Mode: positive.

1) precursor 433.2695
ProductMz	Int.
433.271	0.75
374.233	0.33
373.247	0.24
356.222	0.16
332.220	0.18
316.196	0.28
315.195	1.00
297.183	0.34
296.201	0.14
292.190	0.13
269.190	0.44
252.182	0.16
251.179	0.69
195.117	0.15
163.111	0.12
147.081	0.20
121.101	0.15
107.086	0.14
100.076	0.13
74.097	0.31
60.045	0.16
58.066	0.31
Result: Best ion formula, uncertain: C24H37N2O5+. This ion alone may not settle the call. Retention 3.2 min.
Peak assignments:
m/z 58.066 C3H8N+
m/z 60.045 C2H6NO+
m/z 74.097 C4H12N+
m/z 100.076 C5H10NO+
m/z 107.086 C8H11+
m/z 147.081 C10H11O+
m/z 163.111 C11H15O+
m/z 195.117 C15H15+
m/z 251.179 C19H23+
m/z 269.190 C19H25O+
m/z 292.190 C17H26NO3+
m/z 296.201 C20H26NO+
m/z 315.195 C20H27O3+
m/z 356.222 C22H30NO3+ (loss of C2H7NO2)
m/z 374.233 C22H32NO4+ (loss of C2H5NO)
m/z 433.271 C24H37N2O5+ (precursor)

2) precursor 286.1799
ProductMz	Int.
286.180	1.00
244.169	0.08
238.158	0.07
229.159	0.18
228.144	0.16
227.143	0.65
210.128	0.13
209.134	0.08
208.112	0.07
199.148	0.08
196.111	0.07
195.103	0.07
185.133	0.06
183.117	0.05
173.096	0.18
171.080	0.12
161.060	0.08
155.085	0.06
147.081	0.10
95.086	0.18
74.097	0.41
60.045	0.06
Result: C18H24NO2+; most likely C18H23NO2 as [M+H]+. No structure assigned. Retention 3.4 min.
Peak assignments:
m/z 60.045 C2H6NO+
m/z 74.097 C4H12N+
m/z 95.086 C7H11+
m/z 147.081 C10H11O+
m/z 155.085 C12H11+
m/z 161.060 C10H9O2+
m/z 171.080 C12H11O+
m/z 173.096 C12H13O+
m/z 183.117 C14H15+
m/z 196.111 C14H14N+ (loss of C4H10O2)
m/z 199.148 C15H19+ (loss of C3H5NO2)
m/z 208.112 C15H14N+ (loss of C3H10O2)
m/z 210.128 C15H16N+ (loss of C3H8O2)
m/z 227.143 C16H19O+ (loss of C2H5NO)
m/z 229.159 C16H21O+ (loss of C2H3NO)
m/z 238.158 C17H20N+ (loss of CH4O2)
m/z 244.169 C16H22NO+ (loss of C2H2O)
m/z 286.180 C18H24NO2+ (precursor)

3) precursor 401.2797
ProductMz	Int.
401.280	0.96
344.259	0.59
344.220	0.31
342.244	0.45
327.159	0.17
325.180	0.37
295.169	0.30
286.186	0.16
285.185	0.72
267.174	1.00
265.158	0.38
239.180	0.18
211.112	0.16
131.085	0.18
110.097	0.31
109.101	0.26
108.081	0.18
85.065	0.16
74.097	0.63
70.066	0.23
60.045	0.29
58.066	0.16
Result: Best ion formula, uncertain: C24H37N2O3+. A better scan would help confirm this. Retention 3.3 min.
Peak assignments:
m/z 58.066 C3H8N+
m/z 60.045 C2H6NO+
m/z 70.066 C4H8N+
m/z 74.097 C4H12N+
m/z 85.065 C5H9O+
m/z 108.081 C7H10N+
m/z 109.101 C8H13+
m/z 110.097 C7H12N+
m/z 211.112 C15H15O+
m/z 239.180 C18H23+
m/z 267.174 C19H23O+
m/z 285.185 C19H25O2+
m/z 342.244 C22H32NO2+ (loss of C2H5NO)
m/z 344.259 C22H34NO2+ (loss of C2H3NO)
m/z 401.280 C24H37N2O3+ (precursor)

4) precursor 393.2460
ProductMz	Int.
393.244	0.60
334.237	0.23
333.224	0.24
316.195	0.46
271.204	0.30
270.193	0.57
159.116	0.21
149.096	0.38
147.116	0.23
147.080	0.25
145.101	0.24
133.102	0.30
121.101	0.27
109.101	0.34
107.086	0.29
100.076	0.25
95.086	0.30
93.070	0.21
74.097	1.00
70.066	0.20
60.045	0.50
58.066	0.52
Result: Best ion formula, uncertain: C22H34NO5+. What was isolated is the M+1 isotope of that ion. Retention 3.3 min.

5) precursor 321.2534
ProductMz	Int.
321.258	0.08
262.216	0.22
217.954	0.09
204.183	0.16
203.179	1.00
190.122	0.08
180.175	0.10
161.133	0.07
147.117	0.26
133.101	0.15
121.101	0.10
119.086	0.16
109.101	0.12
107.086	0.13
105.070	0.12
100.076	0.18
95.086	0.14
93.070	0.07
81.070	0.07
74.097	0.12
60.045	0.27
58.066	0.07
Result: Best ion formula, uncertain: C19H33N2O2+. Retention 3.3 min.
Peak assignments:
m/z 58.066 C3H8N+
m/z 60.045 C2H6NO+
m/z 74.097 C4H12N+
m/z 81.070 C6H9+
m/z 93.070 C7H9+
m/z 95.086 C7H11+
m/z 100.076 C5H10NO+
m/z 105.070 C8H9+
m/z 107.086 C8H11+
m/z 109.101 C8H13+
m/z 119.086 C9H11+
m/z 180.175 C12H22N+
m/z 190.122 C12H16NO+
m/z 203.179 C15H23+
m/z 262.216 C17H28NO+ (loss of C2H5NO)
m/z 321.258 C19H33N2O2+ (precursor)

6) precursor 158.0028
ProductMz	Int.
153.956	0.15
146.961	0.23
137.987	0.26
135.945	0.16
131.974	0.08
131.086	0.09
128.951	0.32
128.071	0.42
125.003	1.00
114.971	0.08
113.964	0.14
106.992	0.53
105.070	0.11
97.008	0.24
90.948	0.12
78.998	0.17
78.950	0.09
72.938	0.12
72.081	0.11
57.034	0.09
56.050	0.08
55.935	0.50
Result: Unassigned. Retention 3.2 min.

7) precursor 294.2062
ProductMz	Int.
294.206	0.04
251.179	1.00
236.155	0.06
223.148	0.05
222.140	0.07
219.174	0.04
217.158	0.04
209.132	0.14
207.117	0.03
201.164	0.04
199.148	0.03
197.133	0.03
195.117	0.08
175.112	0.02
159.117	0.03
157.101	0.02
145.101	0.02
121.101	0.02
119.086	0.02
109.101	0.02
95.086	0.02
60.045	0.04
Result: Best ion formula, uncertain: C17H28NO3+. Some main peaks are unassigned, so the spectrum may be mixed. Retention 3.3 min.

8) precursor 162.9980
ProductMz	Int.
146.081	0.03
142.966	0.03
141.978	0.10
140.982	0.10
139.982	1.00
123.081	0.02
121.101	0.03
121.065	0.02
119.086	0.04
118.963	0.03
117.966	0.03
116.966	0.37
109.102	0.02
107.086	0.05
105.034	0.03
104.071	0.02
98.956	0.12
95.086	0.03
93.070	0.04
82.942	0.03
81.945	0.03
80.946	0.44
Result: Likely inorganic or metal-containing ion. Retention 3.3 min.

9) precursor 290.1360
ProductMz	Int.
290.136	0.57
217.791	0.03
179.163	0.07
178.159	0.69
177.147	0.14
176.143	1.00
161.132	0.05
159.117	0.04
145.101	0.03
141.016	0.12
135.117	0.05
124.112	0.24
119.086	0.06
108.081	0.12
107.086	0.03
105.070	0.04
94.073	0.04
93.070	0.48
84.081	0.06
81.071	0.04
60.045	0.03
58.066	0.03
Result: Candidate ion formulas, none certain: C14H21NNaO4+ (79% of fragment height). Fragments with one fitting formula: 124.112 C8H14N+, 119.086 C9H11+, 108.081 C7H10N+, 93.070 C7H9+, 84.081 C5H10N+. Retention 3.3 min.

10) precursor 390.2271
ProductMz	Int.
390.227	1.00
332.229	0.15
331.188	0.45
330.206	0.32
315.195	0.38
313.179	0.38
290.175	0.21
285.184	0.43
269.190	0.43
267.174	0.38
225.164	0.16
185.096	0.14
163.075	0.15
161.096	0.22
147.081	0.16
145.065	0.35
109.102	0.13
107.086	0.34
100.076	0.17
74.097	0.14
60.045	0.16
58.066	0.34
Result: Best ion formula, uncertain: C22H32NO5+. Retention 3.3 min.
Peak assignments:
m/z 58.066 C3H8N+
m/z 60.045 C2H6NO+
m/z 74.097 C4H12N+
m/z 100.076 C5H10NO+
m/z 107.086 C8H11+
m/z 109.102 C8H13+
m/z 145.065 C10H9O+
m/z 147.081 C10H11O+
m/z 161.096 C11H13O+
m/z 163.075 C10H11O2+
m/z 185.096 C13H13O+
m/z 225.164 C17H21+
m/z 267.174 C19H23O+
m/z 269.190 C19H25O+
m/z 285.184 C19H25O2+
m/z 290.175 C17H24NO3+
m/z 313.179 C20H25O3+ (loss of C2H7NO2)
m/z 330.206 C20H28NO3+ (loss of C2H4O2)
m/z 390.227 C22H32NO5+ (precursor)

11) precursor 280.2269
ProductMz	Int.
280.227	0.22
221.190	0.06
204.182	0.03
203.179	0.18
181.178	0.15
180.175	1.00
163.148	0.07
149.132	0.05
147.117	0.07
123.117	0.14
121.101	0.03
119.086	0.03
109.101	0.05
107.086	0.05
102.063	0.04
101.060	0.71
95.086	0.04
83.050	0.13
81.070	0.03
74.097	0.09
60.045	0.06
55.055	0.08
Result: C17H30NO2+; most likely C17H29NO2 as [M+H]+. No structure assigned. A better scan would help confirm this. Retention 3.2 min.
Peak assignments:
m/z 55.055 C4H7+
m/z 60.045 C2H6NO+
m/z 74.097 C4H12N+
m/z 83.050 C5H7O+
m/z 101.060 C5H9O2+
m/z 107.086 C8H11+
m/z 109.101 C8H13+
m/z 163.148 C12H19+
m/z 180.175 C12H22N+
m/z 203.179 C15H23+ (loss of C2H7NO2)
m/z 221.190 C15H25O+ (loss of C2H5NO)
m/z 280.227 C17H30NO2+ (precursor)

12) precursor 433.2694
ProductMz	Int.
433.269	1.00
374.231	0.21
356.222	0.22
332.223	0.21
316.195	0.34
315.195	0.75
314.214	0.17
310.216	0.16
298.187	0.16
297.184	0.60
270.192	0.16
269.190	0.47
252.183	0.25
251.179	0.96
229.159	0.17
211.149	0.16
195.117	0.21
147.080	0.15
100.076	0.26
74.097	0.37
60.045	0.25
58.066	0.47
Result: Best ion formula, uncertain: C24H37N2O5+. This ion alone may not settle the call. Retention 3.4 min.
Peak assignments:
m/z 58.066 C3H8N+
m/z 60.045 C2H6NO+
m/z 74.097 C4H12N+
m/z 100.076 C5H10NO+
m/z 147.080 C10H11O+
m/z 195.117 C15H15+
m/z 211.149 C16H19+
m/z 229.159 C16H21O+
m/z 251.179 C19H23+
m/z 269.190 C19H25O+
m/z 297.184 C20H25O2+
m/z 310.216 C21H28NO+
m/z 315.195 C20H27O3+
m/z 332.223 C20H30NO3+
m/z 356.222 C22H30NO3+ (loss of C2H7NO2)
m/z 433.269 C24H37N2O5+ (precursor)

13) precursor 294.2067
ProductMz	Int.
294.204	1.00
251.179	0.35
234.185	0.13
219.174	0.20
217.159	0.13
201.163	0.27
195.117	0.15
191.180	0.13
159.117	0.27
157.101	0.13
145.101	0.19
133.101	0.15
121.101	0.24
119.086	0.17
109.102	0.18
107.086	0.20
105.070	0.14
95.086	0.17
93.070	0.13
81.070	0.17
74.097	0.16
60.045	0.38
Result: Neutral losses: C2H4O2 to 234.185, C2H5NO2 to 219.174. Fragments with one fitting formula: 119.086 C9H11+, 109.102 C8H13+, 107.086 C8H11+, 105.070 C8H9+, 95.086 C7H11+, 93.070 C7H9+, 81.070 C6H9+. Retention 3.4 min.

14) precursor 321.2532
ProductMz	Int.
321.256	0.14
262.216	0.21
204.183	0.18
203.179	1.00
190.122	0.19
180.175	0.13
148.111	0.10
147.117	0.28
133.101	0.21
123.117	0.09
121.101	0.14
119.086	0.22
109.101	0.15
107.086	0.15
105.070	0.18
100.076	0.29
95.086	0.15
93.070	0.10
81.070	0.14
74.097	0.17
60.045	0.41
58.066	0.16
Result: Best ion formula, uncertain: C19H33N2O2+. Retention 3.2 min.
Peak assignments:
m/z 58.066 C3H8N+
m/z 60.045 C2H6NO+
m/z 74.097 C4H12N+
m/z 81.070 C6H9+
m/z 93.070 C7H9+
m/z 95.086 C7H11+
m/z 100.076 C5H10NO+
m/z 105.070 C8H9+
m/z 107.086 C8H11+
m/z 109.101 C8H13+
m/z 119.086 C9H11+
m/z 180.175 C12H22N+
m/z 190.122 C12H16NO+
m/z 203.179 C15H23+
m/z 262.216 C17H28NO+ (loss of C2H5NO)
m/z 321.256 C19H33N2O2+ (precursor)

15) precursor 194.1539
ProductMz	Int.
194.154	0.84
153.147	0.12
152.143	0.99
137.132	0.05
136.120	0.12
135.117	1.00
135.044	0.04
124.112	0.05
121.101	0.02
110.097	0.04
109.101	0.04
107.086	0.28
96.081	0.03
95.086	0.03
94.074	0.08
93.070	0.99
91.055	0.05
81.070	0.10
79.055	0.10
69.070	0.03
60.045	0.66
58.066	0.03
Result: C12H20NO+; most likely C12H19NO as [M+H]+. No structure assigned. Retention 3.3 min.
Ranked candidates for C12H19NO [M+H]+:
0.06 N-(1-adamantyl)acetamide, CC(=O)NC12CC3CC(CC(C3)C1)C2
0.04 N-(4,7,7-trimethyl-3-bicyclo[4.1.0]hept-4-enyl)acetamide, CC(=O)NC1CC2C(C=C1C)C2(C)C
0.90 something else
Peak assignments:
m/z 60.045 C2H6NO+
m/z 79.055 C6H7+
m/z 81.070 C6H9+
m/z 91.055 C7H7+
m/z 93.070 C7H9+
m/z 107.086 C8H11+ (loss of C4H9NO)
m/z 110.097 C7H12N+ (loss of C5H8O)
m/z 124.112 C8H14N+ (loss of C4H6O)
m/z 137.132 C10H17+ (loss of C2H3NO)
m/z 152.143 C10H18N+ (loss of C2H2O)
m/z 194.154 C12H20NO+ (precursor)

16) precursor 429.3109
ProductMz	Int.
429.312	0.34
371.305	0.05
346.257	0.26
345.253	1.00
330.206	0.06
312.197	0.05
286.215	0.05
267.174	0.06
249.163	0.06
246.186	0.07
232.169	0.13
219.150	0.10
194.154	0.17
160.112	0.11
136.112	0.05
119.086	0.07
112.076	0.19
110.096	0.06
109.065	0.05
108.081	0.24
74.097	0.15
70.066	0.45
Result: Best ion formula, uncertain: C26H41N2O3+. Retention 3.2 min.
Peak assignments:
m/z 70.066 C4H8N+
m/z 74.097 C4H12N+
m/z 108.081 C7H10N+
m/z 109.065 C7H9O+
m/z 110.096 C7H12N+
m/z 112.076 C6H10NO+
m/z 119.086 C9H11+
m/z 136.112 C9H14N+
m/z 160.112 C11H14N+
m/z 194.154 C12H20NO+
m/z 219.150 C13H19N2O+
m/z 246.186 C16H24NO+
m/z 267.174 C19H23O+
m/z 312.197 C20H26NO2+
m/z 330.206 C20H28NO3+ (loss of C6H13N)
m/z 345.253 C21H33N2O2+ (loss of C5H8O)
m/z 371.305 C24H39N2O+ (loss of C2H2O2)
m/z 429.312 C26H41N2O3+ (precursor)

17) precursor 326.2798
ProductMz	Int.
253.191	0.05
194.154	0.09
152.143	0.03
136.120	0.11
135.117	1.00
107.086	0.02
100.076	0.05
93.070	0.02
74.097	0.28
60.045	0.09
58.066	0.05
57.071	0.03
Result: Candidate ion formulas, none certain: C18H36N3O2+ (67% of fragment height). The first would be C18H35N3O2 as [M+H]+. Assuming C18H36N3O2+: main product ions: 253.191 C14H25N2O2+, 194.154 C12H20NO+, 100.076 C5H10NO+, 74.097 C4H12N+, 60.045 C2H6NO+, 58.066 C3H8N+. Retention 3.2 min.

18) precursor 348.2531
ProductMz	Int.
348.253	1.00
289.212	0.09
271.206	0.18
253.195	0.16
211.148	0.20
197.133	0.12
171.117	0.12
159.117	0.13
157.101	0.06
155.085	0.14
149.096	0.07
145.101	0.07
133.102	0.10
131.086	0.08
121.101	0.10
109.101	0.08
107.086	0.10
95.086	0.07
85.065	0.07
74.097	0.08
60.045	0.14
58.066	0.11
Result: Composition C21H34NO3+; not identified further. Retention 3.3 min.
Peak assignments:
m/z 58.066 C3H8N+
m/z 60.045 C2H6NO+
m/z 74.097 C4H12N+
m/z 85.065 C5H9O+
m/z 95.086 C7H11+
m/z 107.086 C8H11+
m/z 109.101 C8H13+
m/z 149.096 C10H13O+
m/z 155.085 C12H11+
m/z 253.195 C19H25+ (loss of C2H9NO3)
m/z 271.206 C19H27O+ (loss of C2H7NO2)
m/z 348.253 C21H34NO3+ (precursor)

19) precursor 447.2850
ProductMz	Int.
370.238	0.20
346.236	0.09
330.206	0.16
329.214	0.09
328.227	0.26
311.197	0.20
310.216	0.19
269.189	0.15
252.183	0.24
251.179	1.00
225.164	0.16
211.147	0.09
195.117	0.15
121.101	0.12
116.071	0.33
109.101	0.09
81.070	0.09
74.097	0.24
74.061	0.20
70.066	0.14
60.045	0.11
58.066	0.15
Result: Fragments with one fitting formula: 116.071 C5H10NO2+, 109.101 C8H13+, 81.070 C6H9+, 74.097 C4H12N+, 74.061 C3H8NO+, 70.066 C4H8N+, 60.045 C2H6NO+. Retention 3.2 min.

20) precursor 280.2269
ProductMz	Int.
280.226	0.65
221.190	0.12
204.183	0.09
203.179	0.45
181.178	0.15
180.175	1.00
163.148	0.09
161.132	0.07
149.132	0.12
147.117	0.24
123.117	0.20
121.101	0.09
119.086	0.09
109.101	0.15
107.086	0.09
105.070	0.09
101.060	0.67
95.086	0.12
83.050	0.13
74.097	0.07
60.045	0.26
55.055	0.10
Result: C17H30NO2+; most likely C17H29NO2 as [M+H]+. No structure assigned. A better scan would help confirm this. Retention 3.3 min.
Peak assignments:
m/z 55.055 C4H7+
m/z 60.045 C2H6NO+
m/z 74.097 C4H12N+
m/z 83.050 C5H7O+
m/z 95.086 C7H11+
m/z 101.060 C5H9O2+
m/z 105.070 C8H9+
m/z 107.086 C8H11+
m/z 109.101 C8H13+
m/z 119.086 C9H11+
m/z 163.148 C12H19+
m/z 180.175 C12H22N+
m/z 203.179 C15H23+ (loss of C2H7NO2)
m/z 221.190 C15H25O+ (loss of C2H5NO)
m/z 280.226 C17H30NO2+ (precursor)

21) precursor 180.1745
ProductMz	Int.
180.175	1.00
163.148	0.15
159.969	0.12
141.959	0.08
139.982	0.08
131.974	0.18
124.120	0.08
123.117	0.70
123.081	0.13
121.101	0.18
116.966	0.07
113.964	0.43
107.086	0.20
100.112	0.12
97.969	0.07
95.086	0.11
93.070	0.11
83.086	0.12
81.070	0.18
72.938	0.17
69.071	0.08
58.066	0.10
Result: Best ion formula, uncertain: C12H22N+. Retention 3.2 min.
Peak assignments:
m/z 58.066 C3H8N+
m/z 69.071 C5H9+
m/z 81.070 C6H9+ (loss of C6H13N)
m/z 83.086 C6H11+ (loss of C6H11N)
m/z 93.070 C7H9+ (loss of C5H13N)
m/z 95.086 C7H11+ (loss of C5H11N)
m/z 100.112 C6H14N+ (loss of C6H8)
m/z 107.086 C8H11+ (loss of C4H11N)
m/z 163.148 C12H19+ (loss of NH3)
m/z 180.175 C12H22N+ (precursor)

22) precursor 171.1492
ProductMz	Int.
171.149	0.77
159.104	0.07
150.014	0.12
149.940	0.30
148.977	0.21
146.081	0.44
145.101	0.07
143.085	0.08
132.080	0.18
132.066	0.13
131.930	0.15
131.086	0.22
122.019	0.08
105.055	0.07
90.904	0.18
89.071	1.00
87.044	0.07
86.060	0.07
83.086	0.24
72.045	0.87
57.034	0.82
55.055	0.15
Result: C9H19N2O+; most likely C9H18N2O as [M+H]+. No structure assigned. Retention 3.2 min.
Peak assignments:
m/z 55.055 C4H7+
m/z 57.034 C3H5O+
m/z 72.045 C3H6NO+ (loss of C6H13N)
m/z 83.086 C6H11+ (loss of C3H8N2O)
m/z 86.060 C4H8NO+ (loss of C5H11N)
m/z 89.071 C3H9N2O+ (loss of C6H10)
m/z 171.149 C9H19N2O+ (precursor)

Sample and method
Source given for the study: environmental samples
Mass spectrometer: Q Exactive HF
Study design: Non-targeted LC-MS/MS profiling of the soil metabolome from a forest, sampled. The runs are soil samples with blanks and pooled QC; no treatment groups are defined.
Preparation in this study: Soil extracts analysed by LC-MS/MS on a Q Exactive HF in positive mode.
Material: forest soil
Method: positive mode LC-MS/MS, Q Exactive HF
Setting: forest
Title: Tuebingen Forest Soil Meta-Metabolome
Accession: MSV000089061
